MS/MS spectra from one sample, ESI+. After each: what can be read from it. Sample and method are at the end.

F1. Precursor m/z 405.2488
strong (>30%): 97.1020 [C7H13+] 125.0961 [C8H13O+] 171.1015 [C9H15O3+] 189.1123 [C9H17O4+] 217.1440 [C11H21O4+] 227.1273 [C12H19O4+] 245.1387 [C12H21O5+] 387.2361 [C20H35O7+ (loss of H2O)]
medium (5-30%): 81.0735 83.0884 105.0301 107.0857 [C8H11+] 109.1012 [C8H13+] 126.0994 135.0791 [C9H11O+] 139.1112 [C9H15O+] 143.1065 [C8H15O2+] 149.0588 [C9H9O2+] 149.0959 [C10H13O+] 151.0741 [C9H11O2+] 153.0920 [C9H13O2+] 218.1513 228.1364 246.1447 295.1921 [C17H27O4+] 369.2251 [C20H33O6+ (loss of 2 H2O)] 388.2403 403.2052
Annotation: Best ion formula, uncertain: C20H37O8+. RT 283 s.

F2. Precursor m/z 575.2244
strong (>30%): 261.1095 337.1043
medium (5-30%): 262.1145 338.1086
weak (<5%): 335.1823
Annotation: Best ion formula, uncertain: C31H36NaO9+. RT 280 s.

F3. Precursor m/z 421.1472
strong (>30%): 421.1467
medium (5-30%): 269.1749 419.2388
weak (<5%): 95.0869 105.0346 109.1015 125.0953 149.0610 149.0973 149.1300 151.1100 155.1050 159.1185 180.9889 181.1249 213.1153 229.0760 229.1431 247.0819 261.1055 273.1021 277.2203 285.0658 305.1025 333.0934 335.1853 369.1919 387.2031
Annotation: Best ion formula, uncertain: C19H26NaO9+. This scan alone may not settle the call. RT 269 s.

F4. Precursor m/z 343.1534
strong (>30%): 105.0350 [C7H5O+] 163.0753 [C10H11O2+]
medium (5-30%): 135.1199 147.1113 149.0974 [C10H13O+] 164.0800 197.0127 215.0238 235.1709
Annotation: Tentatively Di(propylene glycol) dibenzoate, CC(COCC(C)OC(=O)c1ccccc1)OC(=O)c1ccccc1 (C20H22O5, [M+H]+). RT 265 s.
Candidates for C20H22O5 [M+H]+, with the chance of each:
Di(propylene glycol) dibenzoate, CC(COCC(C)OC(=O)c1ccccc1)OC(=O)c1ccccc1 (0.60)
2-(2-benzoyloxypropoxy)propyl benzoate, CC(COC(=O)c1ccccc1)OCC(C)OC(=O)c1ccccc1 (0.11)
3-(3-benzoyloxypropoxy)propyl benzoate, O=C(OCCCOCCCOC(=O)c1ccccc1)c1ccccc1 (0.10)
2-(1-benzoyloxypropan-2-yloxy)propyl benzoate, CC(COC(=O)c1ccccc1)OC(C)COC(=O)c1ccccc1 (0.09)
other (0.10)

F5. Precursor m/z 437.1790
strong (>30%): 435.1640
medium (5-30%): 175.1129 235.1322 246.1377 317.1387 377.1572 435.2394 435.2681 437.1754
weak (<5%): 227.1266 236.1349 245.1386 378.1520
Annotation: Ion C20H30NaO9+, likely [M+Na]+ of C20H30O9; structure open. RT 288 s.

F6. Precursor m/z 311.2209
strong (>30%): 105.0339 [C7H5O+] 149.0605 [C9H9O2+]
medium (5-30%): 105.0710 [C8H9+] 121.0664 [C8H9O+] 123.0810 [C8H11O+] 125.0591 [C7H9O2+] 125.0981 145.1010 [C11H13+] 149.0980 [C10H13O+] 189.1285 197.0098 209.1182 [C12H17O3+] 215.0247 309.1562
Annotation: Ion C18H31O4+, likely [M+H]+ of C18H30O4; structure open. RT 265 s.

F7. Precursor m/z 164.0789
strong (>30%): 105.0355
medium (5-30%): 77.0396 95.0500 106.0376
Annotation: Ion formula C10H11O2+; adduct and structure open. What was isolated is the M+1 isotope of that ion. RT 273 s.

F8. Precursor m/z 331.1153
strong (>30%): 149.0598 [C9H9O2+]
medium (5-30%): 105.0357 150.0641 331.1176 [C16H20NaO6+ precursor]
weak (<5%): 95.0879 106.0378 123.0807
Annotation: Ion C16H20NaO6+, likely [M+Na]+ of C16H20O6; structure open. RT 288 s.
Candidates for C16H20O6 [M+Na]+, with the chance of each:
2-[2-(2-prop-2-enoyloxyethoxy)ethoxy]ethyl benzoate, C=CC(=O)OCCOCCOCCOC(=O)c1ccccc1 (0.09)
CCOC(=O)CC1(C2(c3ccccc3)OCCO2)OCCO1 (0.08)
other (0.83)

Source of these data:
Sample origin: Homo sapiens
Mass spectrometer: maXis
Preparation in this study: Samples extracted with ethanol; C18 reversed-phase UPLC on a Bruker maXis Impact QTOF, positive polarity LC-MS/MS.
Method: C18 RP-UPLC maXis Impact positive mode
Material: skin swab
Clinical group: healthy late preterm infant
